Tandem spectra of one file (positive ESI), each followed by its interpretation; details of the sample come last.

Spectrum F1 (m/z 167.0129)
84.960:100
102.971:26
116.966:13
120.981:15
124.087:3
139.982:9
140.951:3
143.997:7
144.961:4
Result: Likely inorganic or metal-containing ion. Confidence 0.80. It comes off at 2.3 min.

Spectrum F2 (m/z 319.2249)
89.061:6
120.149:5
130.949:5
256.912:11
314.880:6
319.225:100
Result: Ion formula C18H32NaO3+; adduct and structure open. This ion alone may not settle the call. It comes off at 2.3 min.

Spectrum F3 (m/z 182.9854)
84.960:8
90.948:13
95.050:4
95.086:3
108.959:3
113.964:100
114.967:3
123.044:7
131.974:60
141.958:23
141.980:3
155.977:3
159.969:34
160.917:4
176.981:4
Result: Likely inorganic or metal-containing ion. Confidence 0.80. It comes off at 2.3 min.

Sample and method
Acquired on: Q Exactive
Study design: Skin swabs from the left hip of two human corpses were collected at multiple time points during a forensic decomposition study. The design follows days since placement and the transition before and after body rupture.
Run type: blank
Data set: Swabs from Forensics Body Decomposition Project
Keywords: Corpse, Swab, Decomposition
MassIVE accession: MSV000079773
